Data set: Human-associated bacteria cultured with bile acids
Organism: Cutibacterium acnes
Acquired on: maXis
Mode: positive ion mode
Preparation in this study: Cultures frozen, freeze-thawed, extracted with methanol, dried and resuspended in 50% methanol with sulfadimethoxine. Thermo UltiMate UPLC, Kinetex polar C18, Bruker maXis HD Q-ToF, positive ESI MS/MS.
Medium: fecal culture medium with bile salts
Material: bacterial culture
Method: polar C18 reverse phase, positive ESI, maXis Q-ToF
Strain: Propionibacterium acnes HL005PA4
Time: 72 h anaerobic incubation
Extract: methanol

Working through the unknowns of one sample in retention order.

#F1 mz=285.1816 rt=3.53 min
75.0465 11%;
84.0453 18% (C4H6NO+);
84.0808 9% (C5H10N+);
86.0966 100% (C5H12N+ (loss of C9H13NO4));
105.0707 11% (C8H9+ (loss of C6H16N2O4));
107.0468 10%;
118.9213 8%;
129.0661 12% (C5H9N2O2+ (loss of C9H16O2));
131.0001 10%;
132.1028 20% (C6H14NO2+ (loss of C8H11NO2));
146.9939 7%;
147.0133 8%;
147.9909 7%;
148.8969 9%;
152.1033 12%;
158.1217 12%;
159.1167 12% (C12H15+ (loss of C2H10N2O4));
170.1165 9%;
172.9148 11%;
197.1309 36%;
199.0252 10%;
239.0189 9%;
240.1143 6%;
240.8746 12%;
249.1086 7%;
264.9225 8%;
269.9286 9%;
278.9502 9%
Annotation: Best ion formula, uncertain: C14H25N2O4+.

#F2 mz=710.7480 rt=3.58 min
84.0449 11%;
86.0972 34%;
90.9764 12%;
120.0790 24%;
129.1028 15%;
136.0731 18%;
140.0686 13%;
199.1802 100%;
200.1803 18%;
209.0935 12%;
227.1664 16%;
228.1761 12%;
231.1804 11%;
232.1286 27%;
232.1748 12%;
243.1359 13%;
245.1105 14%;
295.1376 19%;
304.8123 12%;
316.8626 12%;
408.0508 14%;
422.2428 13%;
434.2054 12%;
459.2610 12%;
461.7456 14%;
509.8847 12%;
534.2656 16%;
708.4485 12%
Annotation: Low-mass fragments fit 129.1028 C6H13N2O+, 86.0972 C5H12N+, 84.0449 C4H6NO+. Possible markers: 86.0972 (leucine or isoleucine immonium). Formula: undetermined. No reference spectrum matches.

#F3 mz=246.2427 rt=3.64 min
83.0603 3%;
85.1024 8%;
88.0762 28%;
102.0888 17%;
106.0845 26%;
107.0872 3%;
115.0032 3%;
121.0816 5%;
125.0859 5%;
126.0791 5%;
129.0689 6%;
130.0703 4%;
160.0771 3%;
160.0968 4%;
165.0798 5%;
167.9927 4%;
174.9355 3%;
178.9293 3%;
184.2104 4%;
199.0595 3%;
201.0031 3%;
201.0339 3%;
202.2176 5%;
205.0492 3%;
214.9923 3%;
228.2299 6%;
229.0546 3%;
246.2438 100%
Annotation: The ion is C14H32NO2+.

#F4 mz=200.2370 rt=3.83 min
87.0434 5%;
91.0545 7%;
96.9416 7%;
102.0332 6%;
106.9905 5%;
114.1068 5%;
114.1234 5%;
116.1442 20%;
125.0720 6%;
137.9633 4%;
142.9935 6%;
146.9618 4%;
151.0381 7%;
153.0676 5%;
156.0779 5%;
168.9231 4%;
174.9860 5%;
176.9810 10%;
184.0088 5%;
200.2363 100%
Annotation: Best ion formula, uncertain: C13H30N+.

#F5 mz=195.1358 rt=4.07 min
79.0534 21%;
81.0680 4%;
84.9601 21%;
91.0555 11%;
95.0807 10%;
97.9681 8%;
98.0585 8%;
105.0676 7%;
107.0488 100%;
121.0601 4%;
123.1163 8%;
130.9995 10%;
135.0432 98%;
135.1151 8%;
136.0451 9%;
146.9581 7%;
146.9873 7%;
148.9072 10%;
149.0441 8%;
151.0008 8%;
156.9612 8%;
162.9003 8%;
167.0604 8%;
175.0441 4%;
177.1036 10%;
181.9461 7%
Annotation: Low-mass fragments fit 123.1163 C9H15+, 79.0534 C6H7+. Formula: undetermined. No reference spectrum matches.

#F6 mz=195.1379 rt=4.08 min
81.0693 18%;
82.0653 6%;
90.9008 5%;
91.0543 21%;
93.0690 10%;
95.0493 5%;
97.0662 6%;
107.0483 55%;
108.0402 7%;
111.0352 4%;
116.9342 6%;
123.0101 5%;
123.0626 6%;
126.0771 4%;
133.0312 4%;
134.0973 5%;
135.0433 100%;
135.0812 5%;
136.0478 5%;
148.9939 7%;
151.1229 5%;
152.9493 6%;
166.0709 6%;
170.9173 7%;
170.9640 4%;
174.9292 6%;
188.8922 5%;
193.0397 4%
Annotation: Ion C12H19O2+, likely [M+H]+ of C12H18O2; structure open. Some main peaks are unassigned, so the spectrum may be mixed.

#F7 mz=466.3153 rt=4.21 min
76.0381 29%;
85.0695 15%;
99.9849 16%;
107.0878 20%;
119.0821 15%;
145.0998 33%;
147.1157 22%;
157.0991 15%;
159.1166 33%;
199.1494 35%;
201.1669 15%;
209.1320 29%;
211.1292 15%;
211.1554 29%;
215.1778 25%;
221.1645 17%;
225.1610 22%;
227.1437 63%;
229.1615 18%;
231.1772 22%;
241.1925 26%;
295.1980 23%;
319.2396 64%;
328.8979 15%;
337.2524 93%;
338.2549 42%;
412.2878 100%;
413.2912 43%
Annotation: The ion is C26H44NO6+.

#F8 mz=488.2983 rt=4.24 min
76.0380 1%;
145.1054 1%;
175.1480 1% (C13H19+);
202.0775 1%;
215.1504 1%;
227.1438 1% (C16H19O+);
228.1531 1%;
236.1710 1%;
307.1541 1% (C17H23O5+ (loss of C9H20NNaO));
319.2427 1% (C24H31+ (loss of C2H12NNaO6));
337.2532 1% (C24H33O+ (loss of C2H10NNaO5));
347.1355 1%;
394.2797 1%;
396.2861 1% (C24H39NNaO2+ (loss of C2H4O4));
412.2829 2%;
413.2662 12% (C24H38NaO4+ (loss of C2H5NO2));
414.2292 1%;
414.2652 2% (C25H36NO4+ (loss of CH7NaO2));
415.2709 1%;
426.2937 1%;
431.2777 1%;
450.2334 1%;
454.2679 1%;
470.2354 1%;
470.2869 8% (C26H41NNaO5+ (loss of H2O));
471.2983 2% (C26H42NNaO5+•);
472.2570 1%;
488.2976 100% (C26H43NNaO6+ (precursor))
Annotation: [M+Na]+ of C26H43NO6; a weak lead is glycocholic acid, CC(CCC(=O)NCC(=O)O)C1CCC2C3C(O)CC4CC(O)CCC4(C)C3CC(O)C12C or something close to it. This scan alone may not settle the call.

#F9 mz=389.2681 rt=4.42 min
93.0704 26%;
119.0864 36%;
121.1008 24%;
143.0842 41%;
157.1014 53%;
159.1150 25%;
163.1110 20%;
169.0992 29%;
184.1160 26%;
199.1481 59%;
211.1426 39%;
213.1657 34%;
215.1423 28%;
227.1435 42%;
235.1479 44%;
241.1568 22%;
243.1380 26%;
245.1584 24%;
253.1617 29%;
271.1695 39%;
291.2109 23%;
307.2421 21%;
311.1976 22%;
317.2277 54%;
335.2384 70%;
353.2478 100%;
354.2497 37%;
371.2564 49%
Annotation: The ion is C24H37O4+.

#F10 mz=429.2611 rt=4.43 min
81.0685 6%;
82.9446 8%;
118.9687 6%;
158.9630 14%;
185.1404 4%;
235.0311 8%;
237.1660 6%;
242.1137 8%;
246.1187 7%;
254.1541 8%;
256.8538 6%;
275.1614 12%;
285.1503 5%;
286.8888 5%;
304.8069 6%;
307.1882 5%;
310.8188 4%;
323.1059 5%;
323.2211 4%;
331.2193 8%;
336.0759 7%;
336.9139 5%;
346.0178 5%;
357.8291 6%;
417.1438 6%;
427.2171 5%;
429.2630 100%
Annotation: Best ion formula, uncertain: C24H38NaO5+. This scan alone may not settle the call.

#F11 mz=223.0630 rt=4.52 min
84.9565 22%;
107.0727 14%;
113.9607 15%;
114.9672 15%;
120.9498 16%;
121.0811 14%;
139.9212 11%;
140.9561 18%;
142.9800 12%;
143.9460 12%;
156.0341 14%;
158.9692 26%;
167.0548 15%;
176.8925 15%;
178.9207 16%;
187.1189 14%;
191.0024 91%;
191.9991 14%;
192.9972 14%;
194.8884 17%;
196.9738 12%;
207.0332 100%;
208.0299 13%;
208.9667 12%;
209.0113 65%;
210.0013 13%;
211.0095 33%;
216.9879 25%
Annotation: Best ion formula, uncertain: C9H19S3+. This scan alone may not settle the call. Some main peaks are unassigned, so the spectrum may be mixed.

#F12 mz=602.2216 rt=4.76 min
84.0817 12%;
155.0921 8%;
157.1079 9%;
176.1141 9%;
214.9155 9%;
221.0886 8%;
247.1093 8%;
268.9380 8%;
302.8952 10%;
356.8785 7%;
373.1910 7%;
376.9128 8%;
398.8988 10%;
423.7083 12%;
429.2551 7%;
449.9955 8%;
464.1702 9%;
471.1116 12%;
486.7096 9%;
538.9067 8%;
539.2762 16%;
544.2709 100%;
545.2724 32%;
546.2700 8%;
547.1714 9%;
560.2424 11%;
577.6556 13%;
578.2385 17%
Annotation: Low-mass fragments fit 157.1079 C6H13N4O+, 155.0921 C6H11N4O+, 84.0817 C5H10N+. Formula: undetermined. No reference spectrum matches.

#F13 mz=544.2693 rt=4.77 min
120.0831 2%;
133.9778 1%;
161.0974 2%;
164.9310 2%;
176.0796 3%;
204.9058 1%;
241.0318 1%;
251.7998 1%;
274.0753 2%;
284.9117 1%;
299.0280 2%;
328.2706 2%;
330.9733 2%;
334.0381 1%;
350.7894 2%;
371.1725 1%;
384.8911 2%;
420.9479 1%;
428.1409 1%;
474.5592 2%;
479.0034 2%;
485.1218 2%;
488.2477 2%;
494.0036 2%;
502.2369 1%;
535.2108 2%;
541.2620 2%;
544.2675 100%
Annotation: Best ion formula, uncertain: C31H39NNaO6+. This scan alone may not settle the call.

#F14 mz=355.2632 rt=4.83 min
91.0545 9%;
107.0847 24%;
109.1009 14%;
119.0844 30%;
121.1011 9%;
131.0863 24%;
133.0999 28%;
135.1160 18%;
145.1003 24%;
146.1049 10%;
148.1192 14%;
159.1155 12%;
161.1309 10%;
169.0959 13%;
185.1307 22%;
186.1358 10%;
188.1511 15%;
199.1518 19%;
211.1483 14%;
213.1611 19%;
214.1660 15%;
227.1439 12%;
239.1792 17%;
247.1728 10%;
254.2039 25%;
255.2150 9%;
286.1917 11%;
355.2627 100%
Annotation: The ion is C24H35O2+.

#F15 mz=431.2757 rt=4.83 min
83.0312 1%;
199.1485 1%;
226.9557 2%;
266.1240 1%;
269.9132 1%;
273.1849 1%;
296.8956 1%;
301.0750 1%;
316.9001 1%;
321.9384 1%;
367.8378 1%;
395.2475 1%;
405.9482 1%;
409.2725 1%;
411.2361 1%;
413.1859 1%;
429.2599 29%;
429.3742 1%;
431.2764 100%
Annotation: The ion is C24H40NaO5+. This scan alone may not settle the call.

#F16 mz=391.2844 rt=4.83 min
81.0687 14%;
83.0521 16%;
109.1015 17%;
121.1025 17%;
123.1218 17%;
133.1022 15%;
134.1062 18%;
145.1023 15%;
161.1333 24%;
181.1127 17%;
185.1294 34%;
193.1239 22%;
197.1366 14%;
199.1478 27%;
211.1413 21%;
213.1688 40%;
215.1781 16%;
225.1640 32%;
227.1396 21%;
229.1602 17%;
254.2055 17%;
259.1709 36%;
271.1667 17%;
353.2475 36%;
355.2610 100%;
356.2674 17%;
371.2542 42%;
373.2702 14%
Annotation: The ion is C24H39O4+.

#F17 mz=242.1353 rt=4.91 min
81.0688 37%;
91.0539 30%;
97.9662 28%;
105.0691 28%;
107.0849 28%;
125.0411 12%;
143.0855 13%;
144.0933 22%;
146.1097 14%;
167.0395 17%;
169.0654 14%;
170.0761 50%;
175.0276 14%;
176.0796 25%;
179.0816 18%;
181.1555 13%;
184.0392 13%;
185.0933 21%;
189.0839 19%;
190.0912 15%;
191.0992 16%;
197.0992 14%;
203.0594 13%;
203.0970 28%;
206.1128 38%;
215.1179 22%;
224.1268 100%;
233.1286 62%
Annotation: Formula: undetermined. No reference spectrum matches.

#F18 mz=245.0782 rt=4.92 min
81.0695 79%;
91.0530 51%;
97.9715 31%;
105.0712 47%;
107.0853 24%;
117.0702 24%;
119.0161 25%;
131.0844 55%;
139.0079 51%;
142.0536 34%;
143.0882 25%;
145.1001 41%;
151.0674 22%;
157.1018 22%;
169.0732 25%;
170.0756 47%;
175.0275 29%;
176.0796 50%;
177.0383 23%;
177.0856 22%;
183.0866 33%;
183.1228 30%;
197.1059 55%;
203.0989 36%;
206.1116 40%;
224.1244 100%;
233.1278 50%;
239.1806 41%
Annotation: Best ion formula, uncertain: C12H14NaO4+. Some main peaks are unassigned, so the spectrum may be mixed.

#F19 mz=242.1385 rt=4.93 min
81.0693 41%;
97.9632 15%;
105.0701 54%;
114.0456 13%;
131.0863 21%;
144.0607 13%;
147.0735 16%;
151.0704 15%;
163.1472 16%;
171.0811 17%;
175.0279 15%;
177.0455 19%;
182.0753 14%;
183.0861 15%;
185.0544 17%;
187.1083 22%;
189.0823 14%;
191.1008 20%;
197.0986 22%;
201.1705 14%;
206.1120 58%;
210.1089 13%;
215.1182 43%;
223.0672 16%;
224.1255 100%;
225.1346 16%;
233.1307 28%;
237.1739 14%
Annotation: Best ion formula, uncertain: C12H20NO4+. Some main peaks are unassigned, so the spectrum may be mixed.
